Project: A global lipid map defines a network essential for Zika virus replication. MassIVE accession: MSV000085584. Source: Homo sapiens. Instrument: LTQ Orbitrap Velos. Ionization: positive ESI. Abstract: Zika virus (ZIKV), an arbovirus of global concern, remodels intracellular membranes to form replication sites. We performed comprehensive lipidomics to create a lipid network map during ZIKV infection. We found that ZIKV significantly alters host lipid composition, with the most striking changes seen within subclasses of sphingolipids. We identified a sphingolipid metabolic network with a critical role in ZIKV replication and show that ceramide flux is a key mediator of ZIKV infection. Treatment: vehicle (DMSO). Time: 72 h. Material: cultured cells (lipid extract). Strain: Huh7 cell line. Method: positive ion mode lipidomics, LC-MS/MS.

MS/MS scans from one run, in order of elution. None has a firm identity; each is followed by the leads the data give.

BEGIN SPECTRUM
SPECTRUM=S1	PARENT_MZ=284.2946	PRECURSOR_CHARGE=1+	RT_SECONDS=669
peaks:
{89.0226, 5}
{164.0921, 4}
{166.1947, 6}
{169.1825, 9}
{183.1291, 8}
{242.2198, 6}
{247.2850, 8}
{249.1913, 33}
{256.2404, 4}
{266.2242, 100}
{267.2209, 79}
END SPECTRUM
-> Ion formula probably C18H38NO+. Much of the strong signal is not assigned to this ion.

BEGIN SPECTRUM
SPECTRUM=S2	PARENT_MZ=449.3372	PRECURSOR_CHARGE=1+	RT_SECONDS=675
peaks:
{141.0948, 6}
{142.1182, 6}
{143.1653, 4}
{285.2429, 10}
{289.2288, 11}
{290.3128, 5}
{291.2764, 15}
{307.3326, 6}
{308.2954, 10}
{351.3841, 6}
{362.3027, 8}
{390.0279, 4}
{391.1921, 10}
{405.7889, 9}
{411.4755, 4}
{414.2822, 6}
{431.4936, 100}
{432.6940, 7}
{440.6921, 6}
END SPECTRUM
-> Ion formula probably C26H45N2O4+. This scan alone may not settle the call. Much of the strong signal is not assigned to this ion.

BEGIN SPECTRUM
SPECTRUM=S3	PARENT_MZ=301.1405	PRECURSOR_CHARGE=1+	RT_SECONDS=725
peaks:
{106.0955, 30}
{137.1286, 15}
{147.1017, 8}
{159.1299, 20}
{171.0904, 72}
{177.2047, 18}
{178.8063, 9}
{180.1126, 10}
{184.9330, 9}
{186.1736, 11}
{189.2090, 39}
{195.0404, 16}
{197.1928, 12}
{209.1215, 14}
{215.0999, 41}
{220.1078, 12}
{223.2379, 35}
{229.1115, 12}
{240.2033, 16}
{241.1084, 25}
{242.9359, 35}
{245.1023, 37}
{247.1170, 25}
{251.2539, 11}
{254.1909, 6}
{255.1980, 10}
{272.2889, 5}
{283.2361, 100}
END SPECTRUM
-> Composition C16H22NaO4+; not identified further. This ion alone may not settle the call. Much of the strong signal is not assigned to this ion.

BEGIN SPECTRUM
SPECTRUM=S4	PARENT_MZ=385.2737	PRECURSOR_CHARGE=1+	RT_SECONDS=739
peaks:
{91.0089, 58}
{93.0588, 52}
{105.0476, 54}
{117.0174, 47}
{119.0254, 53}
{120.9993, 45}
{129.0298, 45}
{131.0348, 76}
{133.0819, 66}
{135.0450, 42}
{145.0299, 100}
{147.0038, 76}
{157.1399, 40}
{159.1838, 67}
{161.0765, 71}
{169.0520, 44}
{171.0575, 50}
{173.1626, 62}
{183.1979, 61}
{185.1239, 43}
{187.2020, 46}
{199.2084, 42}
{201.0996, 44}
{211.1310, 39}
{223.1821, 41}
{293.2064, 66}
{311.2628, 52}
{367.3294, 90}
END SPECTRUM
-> Composition C25H37O3+; not identified further. This scan alone may not settle the call. Much of the strong signal is not assigned to this ion.

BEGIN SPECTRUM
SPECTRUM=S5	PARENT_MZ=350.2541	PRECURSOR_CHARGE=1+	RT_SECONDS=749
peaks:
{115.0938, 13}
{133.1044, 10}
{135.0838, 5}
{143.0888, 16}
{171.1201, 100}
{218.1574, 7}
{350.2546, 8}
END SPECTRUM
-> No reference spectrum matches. Candidate ion formulas, none certain: C18H40NOS2+, score 0.19.

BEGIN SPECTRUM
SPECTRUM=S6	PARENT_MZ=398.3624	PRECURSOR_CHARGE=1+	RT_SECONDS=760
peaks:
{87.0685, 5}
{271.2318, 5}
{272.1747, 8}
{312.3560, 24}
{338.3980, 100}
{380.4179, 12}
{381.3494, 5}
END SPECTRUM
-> Composition C24H48NO3+; not identified further. This scan alone may not settle the call. Much of the strong signal is not assigned to this ion.

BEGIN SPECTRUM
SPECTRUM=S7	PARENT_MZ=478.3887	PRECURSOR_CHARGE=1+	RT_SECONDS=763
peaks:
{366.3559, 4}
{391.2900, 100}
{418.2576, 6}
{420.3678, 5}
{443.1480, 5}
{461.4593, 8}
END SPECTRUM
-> Ion formula probably C29H52NO4+. This scan alone may not settle the call. Much of the strong signal is not assigned to this ion.

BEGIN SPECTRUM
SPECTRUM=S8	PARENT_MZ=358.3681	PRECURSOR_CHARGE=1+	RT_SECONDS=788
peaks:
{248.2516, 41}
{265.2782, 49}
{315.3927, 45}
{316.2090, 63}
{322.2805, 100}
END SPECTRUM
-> Ion formula probably C22H48NO2+.

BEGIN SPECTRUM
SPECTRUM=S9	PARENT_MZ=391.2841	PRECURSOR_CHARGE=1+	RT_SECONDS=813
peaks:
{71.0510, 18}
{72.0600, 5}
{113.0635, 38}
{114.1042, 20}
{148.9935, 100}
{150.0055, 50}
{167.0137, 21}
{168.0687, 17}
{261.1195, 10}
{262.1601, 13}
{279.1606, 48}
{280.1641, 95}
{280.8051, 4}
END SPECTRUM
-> Likely formula C24H38O4 ([M+H]+, ion C24H39O4+). Much of the strong signal is not assigned to this ion.

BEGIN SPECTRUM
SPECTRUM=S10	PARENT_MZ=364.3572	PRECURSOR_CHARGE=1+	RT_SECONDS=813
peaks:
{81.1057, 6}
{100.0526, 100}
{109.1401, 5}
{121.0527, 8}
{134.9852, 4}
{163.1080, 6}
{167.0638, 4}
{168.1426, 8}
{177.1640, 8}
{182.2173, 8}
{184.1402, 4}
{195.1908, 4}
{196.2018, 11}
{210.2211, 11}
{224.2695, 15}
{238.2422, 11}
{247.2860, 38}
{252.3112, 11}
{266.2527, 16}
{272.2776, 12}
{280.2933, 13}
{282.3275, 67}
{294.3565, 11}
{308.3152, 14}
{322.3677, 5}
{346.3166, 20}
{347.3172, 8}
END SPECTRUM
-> Ion formula probably C24H46NO+. This scan alone may not settle the call. Much of the strong signal is not assigned to this ion.

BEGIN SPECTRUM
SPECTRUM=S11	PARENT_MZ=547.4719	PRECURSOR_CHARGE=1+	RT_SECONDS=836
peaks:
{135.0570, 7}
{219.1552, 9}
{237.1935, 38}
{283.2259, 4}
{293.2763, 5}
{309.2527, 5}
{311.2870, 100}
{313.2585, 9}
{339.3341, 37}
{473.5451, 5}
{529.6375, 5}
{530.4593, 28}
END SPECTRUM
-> Composition C35H63O4+; not identified further. This scan alone may not settle the call. Much of the strong signal is not assigned to this ion.

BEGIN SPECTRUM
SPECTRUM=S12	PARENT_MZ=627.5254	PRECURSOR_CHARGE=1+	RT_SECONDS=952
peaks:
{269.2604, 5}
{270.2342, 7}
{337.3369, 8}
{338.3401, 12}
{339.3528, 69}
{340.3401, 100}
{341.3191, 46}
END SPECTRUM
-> Ion formula probably C41H69O4+. The selected precursor is its M+2 isotope peak.

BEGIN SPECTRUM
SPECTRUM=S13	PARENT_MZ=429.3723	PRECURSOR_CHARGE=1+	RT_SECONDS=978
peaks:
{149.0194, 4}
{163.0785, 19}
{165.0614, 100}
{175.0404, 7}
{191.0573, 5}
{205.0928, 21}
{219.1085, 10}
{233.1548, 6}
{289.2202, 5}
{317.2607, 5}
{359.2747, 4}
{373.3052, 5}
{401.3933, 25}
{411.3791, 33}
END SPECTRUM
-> Composition C29H49O2+; not identified further. This scan alone may not settle the call. Much of the strong signal is not assigned to this ion.

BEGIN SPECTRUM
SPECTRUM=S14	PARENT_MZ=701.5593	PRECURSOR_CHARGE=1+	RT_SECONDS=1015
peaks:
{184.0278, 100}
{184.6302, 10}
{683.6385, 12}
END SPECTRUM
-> Likely the lipid SM 34:2;O2 (C39H77N2O6P, [M+H]+). This ion alone may not settle the call.

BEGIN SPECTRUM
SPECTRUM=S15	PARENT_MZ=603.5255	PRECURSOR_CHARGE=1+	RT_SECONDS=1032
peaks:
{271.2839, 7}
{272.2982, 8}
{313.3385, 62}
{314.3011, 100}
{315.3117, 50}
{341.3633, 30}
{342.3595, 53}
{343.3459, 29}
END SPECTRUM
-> Ion formula probably C39H69O4+. The selected precursor is its M+2 isotope peak.
